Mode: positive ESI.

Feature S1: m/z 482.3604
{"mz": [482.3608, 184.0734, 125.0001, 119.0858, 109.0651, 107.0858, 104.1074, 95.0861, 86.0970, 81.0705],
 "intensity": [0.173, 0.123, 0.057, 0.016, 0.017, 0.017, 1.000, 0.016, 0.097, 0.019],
 "ann": ["C24H53NO6P+ precursor", "C5H15NO4P+", "C2H6O4P+", "", "", "", "C5H14NO+", "", "C5H12N+", ""]}
Identity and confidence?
Probably LPC O-16:0, C24H52NO6P, as [M+H]+. Confidence 0.83. Retention time: 622 s.

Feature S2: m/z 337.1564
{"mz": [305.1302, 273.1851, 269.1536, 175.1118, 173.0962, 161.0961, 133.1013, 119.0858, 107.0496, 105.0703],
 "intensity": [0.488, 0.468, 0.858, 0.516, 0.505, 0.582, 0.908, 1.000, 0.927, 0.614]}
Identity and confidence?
Neutral losses: CH4O to 305.1302. Fragments with one fitting formula: 119.0858 C9H11+, 107.0496 C7H7O+, 105.0703 C8H9+. Tentative formulas, best first: C18H26O4P+, score 0.25. Retention time: 612 s.

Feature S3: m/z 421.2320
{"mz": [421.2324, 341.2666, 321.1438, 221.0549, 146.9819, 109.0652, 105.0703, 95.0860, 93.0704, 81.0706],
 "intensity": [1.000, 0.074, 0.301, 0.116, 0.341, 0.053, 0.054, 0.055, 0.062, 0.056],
 "ann": ["C18H39NaO7P+ precursor", "C18H38NaO4+", "C12H27NaO6P+", "C6H15NaO5P+", "C2H5NaO4P+", "C7H9O+", "C8H9+", "C7H11+", "C7H9+", "C6H9+"]}
Which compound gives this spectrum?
Likely Tri(butoxyethyl)phosphate, CCCCOCCOP(=O)(OCCOCCCC)OCCOCCCC (C18H39O7P, [M+Na]+). Confidence 0.79. Retention time: 622 s.
Possible structures for C18H39O7P [M+Na]+ (probability): Tri(butoxyethyl)phosphate, CCCCOCCOP(=O)(OCCOCCCC)OCCOCCCC, p=0.79; tris(6-hydroxyhexyl) phosphate, O=P(OCCCCCCO)(OCCCCCCO)OCCCCCCO, p=0.05; tris[2-(2-methylpropoxy)ethyl] phosphate, CC(C)COCCOP(=O)(OCCOCC(C)C)OCCOCC(C)C, p=0.04; other, p=0.12

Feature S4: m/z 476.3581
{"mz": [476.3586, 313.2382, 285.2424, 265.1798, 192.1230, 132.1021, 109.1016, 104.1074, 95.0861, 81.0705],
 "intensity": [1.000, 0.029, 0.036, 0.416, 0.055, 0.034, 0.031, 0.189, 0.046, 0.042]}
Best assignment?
Best ion formula, uncertain: C25H50NO7+. This scan alone may not settle the call. Retention time: 610 s.

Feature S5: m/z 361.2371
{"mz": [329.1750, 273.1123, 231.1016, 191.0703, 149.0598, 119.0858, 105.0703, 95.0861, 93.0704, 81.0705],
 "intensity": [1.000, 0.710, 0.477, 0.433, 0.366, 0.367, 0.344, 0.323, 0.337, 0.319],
 "ann": ["", "", "C14H15O3+", "C11H11O3+", "C9H9O2+", "C9H11+", "C8H9+", "C7H11+", "C7H9+", "C6H9+"]}
Which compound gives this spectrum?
Composition C22H33O4+; not identified further. Confidence 0.99. Retention time: 619 s.

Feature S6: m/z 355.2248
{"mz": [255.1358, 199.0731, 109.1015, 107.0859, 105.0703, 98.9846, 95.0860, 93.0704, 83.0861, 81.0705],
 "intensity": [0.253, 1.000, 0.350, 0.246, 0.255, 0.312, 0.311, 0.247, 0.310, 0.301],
 "ann": ["C10H24O5P+", "C6H16O5P+", "C8H13+", "C8H11+", "C8H9+", "H4O4P+", "C7H11+", "C7H9+", "C6H11+", "C6H9+"]}
What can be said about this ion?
Likely formula C16H35O6P ([M+H]+, ion C16H36O6P+). This scan alone may not settle the call. Confidence 0.82. Retention time: 617 s.
Possible structures for C16H35O6P [M+H]+ (probability): CCCCOCCOP(=O)(OCCCC)OCCOCCCC (in silico), p=0.17; other, p=0.83

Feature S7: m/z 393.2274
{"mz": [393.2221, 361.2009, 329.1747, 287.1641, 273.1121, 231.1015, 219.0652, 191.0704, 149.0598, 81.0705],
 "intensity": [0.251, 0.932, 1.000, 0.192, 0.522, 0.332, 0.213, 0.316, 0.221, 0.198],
 "ann": ["", "C21H29O5+", "C20H25O4+", "C18H23O3+", "", "C14H15O3+", "C12H11O4+", "C11H11O3+", "C9H9O2+", "C6H9+"]}
Best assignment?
Likely formula C22H32O6 ([M+H]+, ion C22H33O6+). Confidence 0.81. Retention time: 612 s.

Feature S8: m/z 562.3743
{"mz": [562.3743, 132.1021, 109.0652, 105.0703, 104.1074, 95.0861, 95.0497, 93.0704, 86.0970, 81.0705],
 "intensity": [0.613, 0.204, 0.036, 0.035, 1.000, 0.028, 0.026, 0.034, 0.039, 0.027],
 "ann": ["C32H52NO7+ precursor", "C6H14NO2+", "", "", "C5H14NO+", "", "", "", "", ""]}
What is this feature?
[M+H]+ of C32H51NO7; a weak lead is LDGCC 22:6, CCC=CCC=CCC=CCC=CCC=CCC=CCCC(=O)OCC(O)COC(OCC[N+](C)(C)C)C(=O)[O-] or something close to it. Confidence 0.65. Retention time: 610 s.
Possible structures for C32H51NO7 [M+H]+ (probability): LDGCC 22:6, CCC=CCC=CCC=CCC=CCC=CCC=CCCC(=O)OCC(O)COC(OCC[N+](C)(C)C)C(=O)[O-], p=0.65; CCC=CCC=CCC=CCC=CCC=CCC=CCCC(=O)OC(CO)COC(OCC[N+](C)(C)C)C(=O)[O-] (in silico), p=0.03; other, p=0.32

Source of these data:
Source given for the study: environmental samples
Acquired on: Q Exactive
Study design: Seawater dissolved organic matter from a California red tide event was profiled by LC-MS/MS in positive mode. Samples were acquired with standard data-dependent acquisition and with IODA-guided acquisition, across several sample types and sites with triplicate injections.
This injection: material: seawater dissolved organic matter; method: DDA acquisition, positive mode
Project: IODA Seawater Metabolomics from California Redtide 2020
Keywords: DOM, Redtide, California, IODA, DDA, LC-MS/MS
